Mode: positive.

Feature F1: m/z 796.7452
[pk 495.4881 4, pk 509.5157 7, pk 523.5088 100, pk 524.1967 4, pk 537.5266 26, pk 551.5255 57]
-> Composition C49H98NO6+; not identified further. A better scan would help confirm this. RT = 73.9 min

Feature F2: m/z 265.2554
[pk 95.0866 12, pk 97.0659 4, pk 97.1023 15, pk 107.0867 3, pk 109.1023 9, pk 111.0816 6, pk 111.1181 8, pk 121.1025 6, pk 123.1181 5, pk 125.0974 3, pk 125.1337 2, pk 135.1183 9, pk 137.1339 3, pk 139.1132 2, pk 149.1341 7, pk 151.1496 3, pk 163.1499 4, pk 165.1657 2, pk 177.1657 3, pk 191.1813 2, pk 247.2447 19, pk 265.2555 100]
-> Composition C18H33O+; not identified further. Likely class: Fatty Acyls. (p = 1.00). RT = 73.5 min.
Assigned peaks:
265.2555 C18H33O+ (precursor)
247.2447 C18H31+ loss of H2O
191.1813 C14H23+ loss of C4H10O
177.1657 C13H21+ loss of C5H12O
165.1657 C12H21+
163.1499 C12H19+
151.1496 C11H19+
149.1341 C11H17+
139.1132 C9H15O+
137.1339 C10H17+
135.1183 C10H15+
125.1337 C9H17+
125.0974 C8H13O+
123.1181 C9H15+
121.1025 C9H13+
111.1181 C8H15+
111.0816 C7H11O+
109.1023 C8H13+
107.0867 C8H11+
97.1023 C7H13+
97.0659 C6H9O+
95.0866 C7H11+

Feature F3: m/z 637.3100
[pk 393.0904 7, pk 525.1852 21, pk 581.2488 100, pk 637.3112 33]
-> Candidate ion formulas, none certain: C29H49O15+, score 0.45. Losses from the precursor: C4H8 to 581.2488. RT = 73.7 min

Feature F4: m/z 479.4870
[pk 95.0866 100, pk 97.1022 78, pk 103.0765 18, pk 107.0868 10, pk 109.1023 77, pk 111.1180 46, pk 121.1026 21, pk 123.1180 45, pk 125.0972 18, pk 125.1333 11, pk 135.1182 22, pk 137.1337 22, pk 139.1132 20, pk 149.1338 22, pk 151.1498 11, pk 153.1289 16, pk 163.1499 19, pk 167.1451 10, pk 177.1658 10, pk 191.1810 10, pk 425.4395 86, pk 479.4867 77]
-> Ion formula probably C32H63O2+. (p = 0.58). RT = 74.0 min.
Assigned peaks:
479.4867 C32H63O2+ (precursor)
425.4395 C28H57O2+ loss of C4H6
191.1810 C14H23+
177.1658 C13H21+
167.1451 C11H19O+
163.1499 C12H19+
153.1289 C10H17O+
151.1498 C11H19+
149.1338 C11H17+
139.1132 C9H15O+
137.1337 C10H17+
135.1182 C10H15+
125.1333 C9H17+
125.0972 C8H13O+
123.1180 C9H15+
121.1026 C9H13+
111.1180 C8H15+
109.1023 C8H13+
107.0868 C8H11+
103.0765 C5H11O2+
97.1022 C7H13+
95.0866 C7H11+

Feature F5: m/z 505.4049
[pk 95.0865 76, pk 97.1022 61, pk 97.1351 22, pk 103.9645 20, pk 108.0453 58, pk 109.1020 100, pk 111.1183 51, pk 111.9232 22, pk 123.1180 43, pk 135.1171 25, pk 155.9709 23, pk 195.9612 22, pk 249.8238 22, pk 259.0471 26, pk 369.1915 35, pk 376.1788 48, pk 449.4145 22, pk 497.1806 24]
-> Ion formula probably C30H53N2O4+. A better scan would help confirm this. (p = 0.78). RT = 74.1 min.
Assigned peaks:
449.4145 C28H53N2O2+ loss of C2O2
123.1180 C9H15+
111.1183 C8H15+
109.1020 C8H13+
108.0453 C6H6NO+
97.1022 C7H13+
95.0865 C7H11+

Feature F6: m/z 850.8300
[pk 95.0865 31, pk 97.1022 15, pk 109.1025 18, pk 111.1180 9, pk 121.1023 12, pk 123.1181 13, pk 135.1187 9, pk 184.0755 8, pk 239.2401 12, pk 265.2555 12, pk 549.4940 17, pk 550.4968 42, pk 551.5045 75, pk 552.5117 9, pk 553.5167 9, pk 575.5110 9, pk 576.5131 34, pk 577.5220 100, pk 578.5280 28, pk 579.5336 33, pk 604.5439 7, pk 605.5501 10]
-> Ion formula probably C54H108NO5+. RT = 74.1 min

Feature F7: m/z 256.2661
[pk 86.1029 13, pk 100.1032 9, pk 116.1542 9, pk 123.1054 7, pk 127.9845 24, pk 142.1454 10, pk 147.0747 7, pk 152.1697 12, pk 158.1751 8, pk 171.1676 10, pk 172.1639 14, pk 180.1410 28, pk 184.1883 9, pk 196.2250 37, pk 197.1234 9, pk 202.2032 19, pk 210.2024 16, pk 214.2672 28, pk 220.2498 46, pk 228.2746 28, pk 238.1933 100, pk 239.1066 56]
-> Ion formula probably C16H34NO+. Some main peaks are unassigned, so the spectrum may be mixed. RT = 73.6 min

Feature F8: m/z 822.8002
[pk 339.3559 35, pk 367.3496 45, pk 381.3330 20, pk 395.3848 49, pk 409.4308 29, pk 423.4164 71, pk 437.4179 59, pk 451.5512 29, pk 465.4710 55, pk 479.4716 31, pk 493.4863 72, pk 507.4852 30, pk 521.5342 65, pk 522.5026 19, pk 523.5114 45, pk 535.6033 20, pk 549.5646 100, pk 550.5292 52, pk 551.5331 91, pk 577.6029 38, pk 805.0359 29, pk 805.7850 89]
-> Ion formula probably C52H104NO5+. (p = 0.57). RT = 73.5 min.
Assigned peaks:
550.5292 C35H68NO3+
549.5646 C37H73O2+
523.5114 C34H67O3+
521.5342 C35H69O2+
507.4852 C33H63O3+
465.4710 C31H61O2+
437.4179 C32H53+

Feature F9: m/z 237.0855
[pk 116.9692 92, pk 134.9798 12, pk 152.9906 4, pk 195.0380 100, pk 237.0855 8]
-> Likely calcium adduct ion: CaC8H21O3S+. (p = 0.93). RT = 73.6 min

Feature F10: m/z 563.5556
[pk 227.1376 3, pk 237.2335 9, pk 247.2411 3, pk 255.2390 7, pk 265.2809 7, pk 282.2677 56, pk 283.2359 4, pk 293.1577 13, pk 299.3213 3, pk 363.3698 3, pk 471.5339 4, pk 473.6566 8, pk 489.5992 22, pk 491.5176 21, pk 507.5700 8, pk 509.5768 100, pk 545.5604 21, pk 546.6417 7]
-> Ion formula probably C36H71N2O2+. A better scan would help confirm this. RT = 73.4 min

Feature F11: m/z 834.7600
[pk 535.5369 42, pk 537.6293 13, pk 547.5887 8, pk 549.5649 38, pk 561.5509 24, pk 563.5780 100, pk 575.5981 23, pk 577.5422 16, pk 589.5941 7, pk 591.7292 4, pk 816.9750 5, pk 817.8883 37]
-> Ion formula probably C52H100NO6+. RT = 73.8 min

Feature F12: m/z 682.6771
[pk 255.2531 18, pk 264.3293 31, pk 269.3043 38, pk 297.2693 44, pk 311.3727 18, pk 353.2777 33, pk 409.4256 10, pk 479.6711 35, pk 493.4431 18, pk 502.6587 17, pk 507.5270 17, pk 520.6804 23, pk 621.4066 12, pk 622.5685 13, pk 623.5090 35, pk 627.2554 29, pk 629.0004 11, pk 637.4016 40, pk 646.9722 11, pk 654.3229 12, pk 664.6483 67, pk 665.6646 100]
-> Ion formula probably C43H88NO4+. RT = 73.9 min

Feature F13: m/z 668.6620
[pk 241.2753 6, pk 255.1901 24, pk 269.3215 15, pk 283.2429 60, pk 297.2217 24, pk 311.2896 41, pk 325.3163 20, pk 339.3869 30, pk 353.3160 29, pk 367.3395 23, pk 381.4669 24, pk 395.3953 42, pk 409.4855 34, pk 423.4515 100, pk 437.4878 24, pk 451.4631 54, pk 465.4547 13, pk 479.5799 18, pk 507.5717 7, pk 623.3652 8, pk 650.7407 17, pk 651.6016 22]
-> Ion formula probably C42H86NO4+. A better scan would help confirm this. RT = 73.7 min

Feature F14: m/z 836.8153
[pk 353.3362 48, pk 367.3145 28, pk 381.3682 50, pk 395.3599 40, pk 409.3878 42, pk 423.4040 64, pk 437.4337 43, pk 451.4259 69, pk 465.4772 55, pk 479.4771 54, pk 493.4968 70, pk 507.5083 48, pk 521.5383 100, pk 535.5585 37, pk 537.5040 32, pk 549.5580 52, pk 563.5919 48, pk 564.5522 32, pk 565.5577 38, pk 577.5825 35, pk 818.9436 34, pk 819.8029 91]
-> Ion formula probably C53H106NO5+. RT = 73.8 min

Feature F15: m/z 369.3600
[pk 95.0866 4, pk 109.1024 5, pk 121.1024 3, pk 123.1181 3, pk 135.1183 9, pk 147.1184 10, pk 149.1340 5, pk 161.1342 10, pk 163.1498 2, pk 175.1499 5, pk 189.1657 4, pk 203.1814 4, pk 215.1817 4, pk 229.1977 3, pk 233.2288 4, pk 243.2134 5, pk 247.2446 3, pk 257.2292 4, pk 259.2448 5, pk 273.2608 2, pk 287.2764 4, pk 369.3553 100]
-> Fragments with one fitting formula: 163.1498 C12H19+, 161.1342 C12H17+, 149.1340 C11H17+, 147.1184 C11H15+, 135.1183 C10H15+, 123.1181 C9H15+, 121.1024 C9H13+, 109.1024 C8H13+, 95.0866 C7H11+. RT = 74.0 min

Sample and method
Organism or sample type: Mus musculus
Instrument: LTQ Orbitrap Velos
Study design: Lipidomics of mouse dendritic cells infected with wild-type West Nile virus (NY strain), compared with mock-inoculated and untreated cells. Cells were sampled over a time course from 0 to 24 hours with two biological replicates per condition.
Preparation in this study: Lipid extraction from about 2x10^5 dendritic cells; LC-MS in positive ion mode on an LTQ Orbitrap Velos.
Material: dendritic cells
Time: 4 h
Method: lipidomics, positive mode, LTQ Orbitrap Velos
Treatment: mock inoculum
Data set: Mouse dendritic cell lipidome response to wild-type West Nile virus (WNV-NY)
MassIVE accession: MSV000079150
